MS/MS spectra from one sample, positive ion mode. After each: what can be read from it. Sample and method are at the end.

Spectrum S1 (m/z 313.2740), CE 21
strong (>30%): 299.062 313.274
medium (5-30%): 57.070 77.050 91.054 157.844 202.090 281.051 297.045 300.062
No confident formula. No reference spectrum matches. The spectrum may be mixed. Retention 4.6 min.

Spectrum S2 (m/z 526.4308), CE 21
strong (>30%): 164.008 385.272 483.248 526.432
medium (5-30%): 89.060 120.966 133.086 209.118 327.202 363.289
C27H60NO8+; most likely C27H56O8 as [M+NH4]+. No structure assigned. The spectrum may be mixed. Retention 4.6 min.

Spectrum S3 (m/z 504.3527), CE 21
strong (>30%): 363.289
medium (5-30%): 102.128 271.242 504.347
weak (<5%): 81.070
Candidate ion formulas, none certain: C26H50NO8+ (score 0.62, explains 77%). If C26H50NO8+: fragments: 363.289 C23H39O3+, 271.242 C20H31+, 102.128 C6H16N+. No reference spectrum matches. The spectrum may be mixed. Retention 4.6 min.

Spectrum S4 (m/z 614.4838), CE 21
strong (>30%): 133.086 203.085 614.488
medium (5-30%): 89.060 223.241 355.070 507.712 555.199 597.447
No confident formula. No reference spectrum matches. Retention 4.6 min.

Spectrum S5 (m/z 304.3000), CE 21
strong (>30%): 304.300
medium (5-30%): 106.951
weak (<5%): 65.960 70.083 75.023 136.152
Composition C21H38N+; not identified further. This scan alone may not settle the call. Retention 4.6 min.

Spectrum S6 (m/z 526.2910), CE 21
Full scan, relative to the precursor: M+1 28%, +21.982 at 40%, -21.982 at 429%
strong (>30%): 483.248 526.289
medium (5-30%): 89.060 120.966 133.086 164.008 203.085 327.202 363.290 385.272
Tentatively the lipid PE O-20:3 (C25H46NO7P, [M+Na]+). Retention 4.6 min.
Fragment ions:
526.289 C25H46NNaO7P+ precursor
483.248 C23H41NaO7P+
363.290 C23H39O3+
203.085 C16H11+
164.008 C2H8NNaO4P+

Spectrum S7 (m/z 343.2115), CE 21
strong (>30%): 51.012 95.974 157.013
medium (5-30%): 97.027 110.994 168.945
Composition C18H31O6+; not identified further. This scan alone may not settle the call. Much of the strong signal is not assigned to this ion. Retention 4.6 min.

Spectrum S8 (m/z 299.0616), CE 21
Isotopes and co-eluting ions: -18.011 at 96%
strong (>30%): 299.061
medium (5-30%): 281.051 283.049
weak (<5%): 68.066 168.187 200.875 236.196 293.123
Composition C20H12OP+; not identified further. May be an in-source fragment. Retention 4.6 min.

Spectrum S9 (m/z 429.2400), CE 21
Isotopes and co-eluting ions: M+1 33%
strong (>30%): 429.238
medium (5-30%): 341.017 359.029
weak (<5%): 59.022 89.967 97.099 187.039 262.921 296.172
Likely siloxane background ion. This scan alone may not settle the call. Retention 4.6 min.

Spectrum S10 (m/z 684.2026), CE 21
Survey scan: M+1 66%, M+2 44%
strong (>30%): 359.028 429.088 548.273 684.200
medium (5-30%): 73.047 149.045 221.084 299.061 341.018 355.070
Likely siloxane background ion. Retention 4.6 min.

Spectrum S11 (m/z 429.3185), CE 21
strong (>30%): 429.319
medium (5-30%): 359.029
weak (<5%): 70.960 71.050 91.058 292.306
Likely siloxane background ion. This scan alone may not settle the call. The spectrum may be mixed. Retention 4.6 min.

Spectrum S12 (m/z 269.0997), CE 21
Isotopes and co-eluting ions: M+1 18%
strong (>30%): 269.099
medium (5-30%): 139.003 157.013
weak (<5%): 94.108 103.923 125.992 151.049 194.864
Candidate ion formulas, none certain: C11H18NaO6+ (score 0.17, explains 55%). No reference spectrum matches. Retention 4.6 min.

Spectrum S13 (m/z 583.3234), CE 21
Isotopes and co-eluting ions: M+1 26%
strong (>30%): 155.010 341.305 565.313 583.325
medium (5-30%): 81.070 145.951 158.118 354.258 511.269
Probably LPI 18:0, C27H53O12P, as [M+H-H2O]+. Retention 4.6 min.
Fragment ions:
583.325 C27H52O11P+ precursor
565.313 C27H50O10P+
341.305 C21H41O3+
155.010 C3H8O5P+
81.070 C6H9+

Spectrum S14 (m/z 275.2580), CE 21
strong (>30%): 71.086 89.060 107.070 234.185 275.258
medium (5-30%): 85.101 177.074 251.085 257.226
Tentatively 2-(2-dodecoxyethoxy)ethanol, CCCCCCCCCCCCOCCOCCO or a related isomer (C16H34O3, [M+H]+). Likely class: Organooxygen compounds. Retention 4.7 min.
Fragment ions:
275.258 C16H35O3+ precursor
107.070 C4H11O3+
85.101 C6H13+
71.086 C5H11+
Ranked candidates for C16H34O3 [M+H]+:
2-(2-dodecoxyethoxy)ethanol, CCCCCCCCCCCCOCCOCCO, p=66%
something else, p=34%

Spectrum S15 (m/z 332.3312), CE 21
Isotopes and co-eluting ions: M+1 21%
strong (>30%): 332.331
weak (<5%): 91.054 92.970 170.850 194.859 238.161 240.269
Tentatively Benzyl-dimethyl-tetradecylammonium, CCCCCCCCCCCCCC[N+](C)(C)Cc1ccccc1 or a related isomer (C23H42N, [M]+). Likely class: Benzene and substituted derivatives. Retention 4.7 min.
Fragment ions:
332.331 C23H42N+ precursor
240.269 C16H34N+
91.054 C7H7+
Ranked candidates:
Benzyl-dimethyl-tetradecylammonium, CCCCCCCCCCCCCC[N+](C)(C)Cc1ccccc1 as [M]+, p=61%
N-benzylhexadecan-1-amine, CCCCCCCCCCCCCCCCNCc1ccccc1 as [M+H]+, p=6%
N-benzyl-14-methylpentadecan-1-amine, CC(C)CCCCCCCCCCCCCNCc1ccccc1 as [M+H]+, p=5%
something else, p=28%

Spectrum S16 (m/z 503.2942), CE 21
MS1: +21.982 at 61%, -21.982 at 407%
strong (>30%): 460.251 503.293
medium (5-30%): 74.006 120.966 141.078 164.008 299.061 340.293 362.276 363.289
Composition C23H46NNaO7P+; not identified further. The selected precursor is its M+1 isotope peak. Retention 4.7 min.

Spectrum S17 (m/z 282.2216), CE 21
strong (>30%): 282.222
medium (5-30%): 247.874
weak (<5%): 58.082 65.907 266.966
Tentative composition C20H28N+. Retention 4.7 min.

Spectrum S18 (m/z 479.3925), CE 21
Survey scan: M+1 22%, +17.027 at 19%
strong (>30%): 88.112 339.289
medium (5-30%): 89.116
Composition C29H52NO4+; not identified further. The selected precursor is its M+1 isotope peak. Retention 4.7 min.

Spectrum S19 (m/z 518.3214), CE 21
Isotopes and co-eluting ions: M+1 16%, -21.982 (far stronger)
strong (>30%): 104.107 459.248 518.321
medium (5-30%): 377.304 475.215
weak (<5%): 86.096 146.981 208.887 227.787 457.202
Probably LPC 16:0, C24H50NO7P, as [M+Na]+. Retention 4.7 min.
Fragment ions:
518.321 C24H50NNaO7P+ precursor
459.248 C21H41NaO7P+
377.304 C22H42NaO3+
146.981 C2H5NaO4P+
104.107 C5H14NO+
86.096 C5H12N+

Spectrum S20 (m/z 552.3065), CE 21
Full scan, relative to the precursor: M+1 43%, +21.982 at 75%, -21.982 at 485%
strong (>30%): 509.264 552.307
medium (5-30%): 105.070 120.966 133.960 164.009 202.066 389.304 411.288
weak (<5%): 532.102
Probably LPE 22:4, C27H48NO7P, as [M+Na]+. Retention 4.7 min.
Fragment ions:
552.307 C27H48NNaO7P+ precursor
509.264 C25H43NaO7P+
389.304 C25H41O3+
202.066 C15H8N+
164.009 C2H8NNaO4P+
105.070 C8H9+

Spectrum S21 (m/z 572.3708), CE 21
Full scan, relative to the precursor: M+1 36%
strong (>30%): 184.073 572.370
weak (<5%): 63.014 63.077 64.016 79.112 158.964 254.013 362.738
Tentative composition C30H55NO7P+. This scan alone may not settle the call. Retention 4.7 min.
Fragment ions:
572.370 C30H55NO7P+ precursor
184.073 C5H15NO4P+

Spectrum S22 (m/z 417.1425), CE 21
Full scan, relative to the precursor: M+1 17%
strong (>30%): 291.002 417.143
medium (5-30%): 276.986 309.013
Candidate ion formulas, none certain: C17H26N2O8P+ (score 0.14, explains 59%); C19H26KN2O6+ (score 0.10, explains 65%). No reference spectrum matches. Retention 4.7 min.

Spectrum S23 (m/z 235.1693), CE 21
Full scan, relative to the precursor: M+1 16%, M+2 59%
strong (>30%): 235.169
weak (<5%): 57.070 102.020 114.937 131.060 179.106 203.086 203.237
Tentative composition C15H23O2+. Retention 4.7 min.

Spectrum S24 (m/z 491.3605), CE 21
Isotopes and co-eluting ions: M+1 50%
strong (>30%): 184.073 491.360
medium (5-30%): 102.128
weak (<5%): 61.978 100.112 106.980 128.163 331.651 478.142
Candidate ion formulas, none certain: C25H52N2O5P+ (score 0.09, explains 64%). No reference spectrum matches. Retention 4.7 min.

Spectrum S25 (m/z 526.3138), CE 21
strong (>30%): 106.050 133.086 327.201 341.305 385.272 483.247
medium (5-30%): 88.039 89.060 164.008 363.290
Tentatively the lipid LPS 18:0 (C24H48NO9P, [M+H]+). The spectrum may be mixed. Retention 4.7 min.
Fragment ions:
385.272 C18H42O6P+
363.290 C23H39O3+
341.305 C21H41O3+
133.086 C6H13O3+
106.050 C3H8NO3+
89.060 C4H9O2+
88.039 C3H6NO2+

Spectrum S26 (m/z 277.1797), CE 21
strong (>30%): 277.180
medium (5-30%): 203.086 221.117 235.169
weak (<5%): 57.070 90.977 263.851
Tentative composition C17H25O3+. Retention 4.8 min.
Fragment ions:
277.180 C17H25O3+ precursor
235.169 C15H23O2+
221.117 C13H17O3+
57.070 C4H9+
Ranked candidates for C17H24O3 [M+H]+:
5-methoxy-2,2-dimethyl-7-pentyl-3H-chromen-4-one, CCCCCc1cc(OC)c2c(c1)OC(C)(C)CC2=O, p=6%
(2,6-ditert-butyl-4-formylphenyl) acetate, CC(=O)Oc1c(C(C)(C)C)cc(C=O)cc1C(C)(C)C, p=6%
(6-tert-butyl-2,2,4-trimethyl-3H-1-benzofuran-5-yl) acetate, CC(=O)Oc1c(C(C)(C)C)cc2c(c1C)CC(C)(C)O2, p=5%
something else, p=83%

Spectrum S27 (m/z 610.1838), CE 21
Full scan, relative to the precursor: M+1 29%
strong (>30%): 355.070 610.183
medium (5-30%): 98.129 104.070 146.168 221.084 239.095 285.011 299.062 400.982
Likely siloxane background ion. This scan alone may not settle the call. Retention 4.8 min.

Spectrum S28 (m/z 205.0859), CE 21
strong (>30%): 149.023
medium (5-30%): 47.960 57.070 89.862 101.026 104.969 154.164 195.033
Composition C12H13O3+; not identified further. Retention 4.8 min.
Fragment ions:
149.023 C8H5O3+
57.070 C4H9+
Ranked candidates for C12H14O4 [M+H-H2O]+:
Diethyl phthalate, CCOC(=O)c1ccccc1C(=O)OCC, p=30%
Monobutyl phthalate, CCCCOC(=O)c1ccccc1C(=O)O, p=7%
something else, p=63%

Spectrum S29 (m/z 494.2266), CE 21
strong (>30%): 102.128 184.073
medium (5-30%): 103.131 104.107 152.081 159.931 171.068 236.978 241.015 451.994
No confident formula. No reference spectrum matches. The spectrum may be mixed. Retention 4.8 min.

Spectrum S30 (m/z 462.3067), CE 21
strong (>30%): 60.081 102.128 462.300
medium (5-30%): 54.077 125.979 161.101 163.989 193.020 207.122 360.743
Candidate ion formulas, none certain: C23H44NO8+ (score 0.30, explains 53%). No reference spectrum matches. Retention 4.8 min.

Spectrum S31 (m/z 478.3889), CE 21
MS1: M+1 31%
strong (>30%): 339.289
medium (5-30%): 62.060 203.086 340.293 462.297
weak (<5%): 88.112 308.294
Tentative composition C29H52NO4+. Retention 4.8 min.
Fragment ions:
339.289 C21H39O3+
88.112 C5H14N+
62.060 C2H8NO+

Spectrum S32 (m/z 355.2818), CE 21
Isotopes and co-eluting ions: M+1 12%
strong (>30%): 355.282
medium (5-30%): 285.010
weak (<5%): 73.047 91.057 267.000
Likely siloxane background ion. Retention 4.8 min.

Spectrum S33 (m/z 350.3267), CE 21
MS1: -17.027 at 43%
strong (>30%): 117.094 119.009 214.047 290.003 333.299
Tentative composition C19H44NO4+. This scan alone may not settle the call. Retention 4.8 min.

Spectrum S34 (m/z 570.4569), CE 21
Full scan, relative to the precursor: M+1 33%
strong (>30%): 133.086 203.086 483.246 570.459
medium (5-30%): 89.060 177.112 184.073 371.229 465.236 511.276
Tentative composition C29H64NO9+. This scan alone may not settle the call. Retention 4.9 min.

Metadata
Species: Homo sapiens; human cytomegalovirus
Acquired on: Thermo Orbitrap Exploris 240
Time: 72 hours post infection
Method: positive mode, reversed phase C18
Strain: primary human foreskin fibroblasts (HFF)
Material: cultured primary fibroblast cells
Treatment: HCMV infection with vehicle (water)
This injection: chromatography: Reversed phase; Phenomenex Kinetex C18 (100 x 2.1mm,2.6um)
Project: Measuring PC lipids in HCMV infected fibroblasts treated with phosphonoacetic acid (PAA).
